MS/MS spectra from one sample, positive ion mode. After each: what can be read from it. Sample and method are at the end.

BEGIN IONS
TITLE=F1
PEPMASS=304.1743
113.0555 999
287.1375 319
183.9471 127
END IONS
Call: Tentative composition C14H26NO6+. tR 0.2 min.

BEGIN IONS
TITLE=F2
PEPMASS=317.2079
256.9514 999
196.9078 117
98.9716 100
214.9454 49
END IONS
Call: Tentative composition C18H30NaO3+. Another ion of the same compound would help confirm this. Some main peaks are unassigned, so the spectrum may be mixed. tR 0.2 min.

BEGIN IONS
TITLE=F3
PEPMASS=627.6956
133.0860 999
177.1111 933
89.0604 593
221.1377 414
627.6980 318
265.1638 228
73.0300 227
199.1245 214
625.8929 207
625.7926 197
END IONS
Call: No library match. No confident formula. Small ions: 89.0604 C4H9O2+. tR 0.3 min.

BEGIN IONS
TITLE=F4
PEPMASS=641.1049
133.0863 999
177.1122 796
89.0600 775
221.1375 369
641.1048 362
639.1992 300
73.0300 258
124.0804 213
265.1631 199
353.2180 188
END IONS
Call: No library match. No confident formula. Small ions: 89.0600 C4H9O2+. tR 0.3 min.

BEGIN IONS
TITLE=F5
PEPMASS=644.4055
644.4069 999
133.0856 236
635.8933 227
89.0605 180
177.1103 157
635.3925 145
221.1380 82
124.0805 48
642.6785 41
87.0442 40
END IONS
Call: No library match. No confident formula. Small ions: 89.0605 C4H9O2+, 87.0442 C4H7O2+. tR 0.3 min.

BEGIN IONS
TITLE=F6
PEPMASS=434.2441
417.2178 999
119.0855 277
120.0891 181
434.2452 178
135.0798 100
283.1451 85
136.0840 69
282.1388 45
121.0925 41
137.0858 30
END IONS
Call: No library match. No confident formula. Losses from the precursor: NH3 to 417.2178. Small ions: 119.0855 C9H11+. tR 0.6 min.

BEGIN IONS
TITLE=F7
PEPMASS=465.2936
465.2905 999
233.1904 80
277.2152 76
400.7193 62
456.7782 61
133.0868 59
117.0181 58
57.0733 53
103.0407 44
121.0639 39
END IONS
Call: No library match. No confident formula. Small ions: 133.0868 C6H13O3+. tR 0.6 min.

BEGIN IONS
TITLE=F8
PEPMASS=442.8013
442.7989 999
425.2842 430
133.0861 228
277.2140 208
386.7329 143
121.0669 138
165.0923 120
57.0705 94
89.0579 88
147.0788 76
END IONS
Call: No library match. No confident formula. Small ions: 165.0923 C10H13O2+, 57.0705 C4H9+. tR 0.9 min.

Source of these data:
Organism or sample type: Rattus norvegicus
Method: positive mode
Strain: high capacity runner (HCR)
Treatment: 10 minutes exercise
Material: isolated skeletal muscle mitochondria (gastrocnemius)
Title: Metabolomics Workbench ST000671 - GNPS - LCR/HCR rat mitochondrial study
Tags: Metabolomics Workbench, ST000671, MS analysis
